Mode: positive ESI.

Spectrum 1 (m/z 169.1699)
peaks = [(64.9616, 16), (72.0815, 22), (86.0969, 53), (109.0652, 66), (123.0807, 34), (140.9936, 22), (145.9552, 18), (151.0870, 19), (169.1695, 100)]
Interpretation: Ion formula probably C10H21N2+. This scan alone may not settle the call. The spectrum may be mixed. Retention 8 s. CE 30.

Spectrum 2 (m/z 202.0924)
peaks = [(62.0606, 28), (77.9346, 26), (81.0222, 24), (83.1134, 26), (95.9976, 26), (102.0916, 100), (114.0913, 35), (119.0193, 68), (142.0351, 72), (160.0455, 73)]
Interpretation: Mass differences fit C3H6 to 160.0455. Small ions: 62.0606 C2H8NO+. The spectrum may be mixed. Retention 7 s. CE 30.

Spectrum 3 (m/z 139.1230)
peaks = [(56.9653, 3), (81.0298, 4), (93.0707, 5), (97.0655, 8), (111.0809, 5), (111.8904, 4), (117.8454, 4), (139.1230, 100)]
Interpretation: Ion formula probably C8H15N2+. This scan alone may not settle the call. The spectrum may be mixed. Retention 6 s. CE 30.

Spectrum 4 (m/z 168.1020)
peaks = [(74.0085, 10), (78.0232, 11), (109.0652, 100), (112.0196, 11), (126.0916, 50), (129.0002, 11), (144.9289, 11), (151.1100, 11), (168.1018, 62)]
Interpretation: Ion formula C9H14NO2+; adduct and structure open. Retention 7 s. CE 30.
Annotated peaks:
168.1018 C9H14NO2+ precursor
126.0916 C7H12NO+ (loss of C2H2O)
109.0652 C7H9O+ (loss of C2H5NO)
Chance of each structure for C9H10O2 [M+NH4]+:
p-Tolyl acetate, CC(=O)Oc1ccc(C)cc1 0.29
o-Tolyl acetate, CC(=O)Oc1ccccc1C 0.04
something else 0.67

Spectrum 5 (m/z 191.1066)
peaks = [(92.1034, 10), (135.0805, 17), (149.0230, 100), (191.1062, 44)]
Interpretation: Ion formula C12H15O2+; adduct and structure open. This ion alone may not settle the call. Much of the strong signal is not assigned to this ion. The spectrum may be mixed. Retention 7 s. CE 30.

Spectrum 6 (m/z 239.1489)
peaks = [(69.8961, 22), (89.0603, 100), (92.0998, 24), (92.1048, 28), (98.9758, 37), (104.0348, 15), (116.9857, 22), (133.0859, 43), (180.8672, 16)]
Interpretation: [M+H]+ of C10H22O6; best candidate, uncertain: pentaethylene glycol, OCCOCCOCCOCCOCCO. Much of the strong signal is not assigned to this ion. The spectrum may be mixed. Retention 7 s. CE 30.

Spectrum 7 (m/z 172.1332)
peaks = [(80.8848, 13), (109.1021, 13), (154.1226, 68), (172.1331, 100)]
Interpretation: Ion C9H18NO2+, likely [M+H]+ of C9H17NO2; structure open. Retention 6 s. CE 30.
Annotated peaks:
172.1331 C9H18NO2+ precursor
154.1226 C9H16NO+ (loss of H2O)
109.1021 C8H13+ (loss of CH5NO2)
Chance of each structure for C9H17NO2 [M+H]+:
gabapentin, NCC1(CC(=O)O)CCCCC1 0.36
something else 0.64

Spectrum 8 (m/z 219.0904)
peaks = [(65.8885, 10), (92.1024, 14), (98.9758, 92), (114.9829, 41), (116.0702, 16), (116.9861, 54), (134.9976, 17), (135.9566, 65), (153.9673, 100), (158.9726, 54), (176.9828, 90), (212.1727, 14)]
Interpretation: Reads as inorganic or metal-containing ion. The spectrum may be mixed. Retention 8 s. CE 30.

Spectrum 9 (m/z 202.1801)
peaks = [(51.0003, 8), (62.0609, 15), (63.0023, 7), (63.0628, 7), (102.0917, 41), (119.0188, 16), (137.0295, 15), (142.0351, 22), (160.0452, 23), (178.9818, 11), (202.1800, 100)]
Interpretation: Likely 4-Hydroxy-1-(2-hydroxyethyl)-2,2,6,6-tetramethylpiperidine, CC1(C)CC(O)CC(C)(C)N1CCO or a close isomer (C11H23NO2, [M+H]+). The spectrum may be mixed. Retention 5 s. CE 30.

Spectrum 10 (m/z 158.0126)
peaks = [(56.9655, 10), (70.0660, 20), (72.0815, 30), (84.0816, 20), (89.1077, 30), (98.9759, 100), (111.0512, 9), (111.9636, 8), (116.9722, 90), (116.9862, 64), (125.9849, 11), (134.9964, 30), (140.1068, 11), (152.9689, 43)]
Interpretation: Reads as inorganic or metal-containing ion. The spectrum may be mixed. Retention 5 s. CE 30.

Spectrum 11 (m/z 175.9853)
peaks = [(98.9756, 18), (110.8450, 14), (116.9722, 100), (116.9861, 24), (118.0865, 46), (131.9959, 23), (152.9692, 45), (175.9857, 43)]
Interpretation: Reads as inorganic or metal-containing ion. The spectrum may be mixed. Retention 8 s. CE 30.

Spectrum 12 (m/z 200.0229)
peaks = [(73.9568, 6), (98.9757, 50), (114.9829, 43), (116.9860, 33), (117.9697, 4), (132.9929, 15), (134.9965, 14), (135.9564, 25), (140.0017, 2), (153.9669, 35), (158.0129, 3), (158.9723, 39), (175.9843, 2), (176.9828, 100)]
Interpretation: Reads as inorganic or metal-containing ion. The spectrum may be mixed. Retention 8 s. CE 30.

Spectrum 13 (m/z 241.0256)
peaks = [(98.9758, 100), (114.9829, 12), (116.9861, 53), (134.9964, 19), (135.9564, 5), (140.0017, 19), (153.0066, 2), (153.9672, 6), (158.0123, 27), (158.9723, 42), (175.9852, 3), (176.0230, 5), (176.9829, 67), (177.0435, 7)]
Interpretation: Reads as inorganic or metal-containing ion. The spectrum may be mixed. Retention 7 s. CE 30.

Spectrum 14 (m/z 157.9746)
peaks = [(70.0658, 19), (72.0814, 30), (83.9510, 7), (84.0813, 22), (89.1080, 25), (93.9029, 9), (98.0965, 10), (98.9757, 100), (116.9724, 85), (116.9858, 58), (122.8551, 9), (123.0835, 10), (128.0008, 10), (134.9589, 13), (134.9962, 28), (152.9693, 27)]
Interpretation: Reads as inorganic or metal-containing ion. The spectrum may be mixed. Retention 6 s. CE 30.

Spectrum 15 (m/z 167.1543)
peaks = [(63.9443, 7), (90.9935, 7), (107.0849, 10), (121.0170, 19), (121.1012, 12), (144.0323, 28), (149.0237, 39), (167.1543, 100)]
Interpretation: Ion formula probably C10H19N2+. This spectrum alone may not be enough to confirm it. The spectrum may be mixed. Retention 6 s. CE 30.

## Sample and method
Species: Homo sapiens
Mass spectrometer: Thermo Q Exactive Orbitrap
Method: lipidomics, positive mode
Extract: MeOH:MeCN:H2O (5:3:2)
Material: cultured CD34+-derived reticulocytes
Study: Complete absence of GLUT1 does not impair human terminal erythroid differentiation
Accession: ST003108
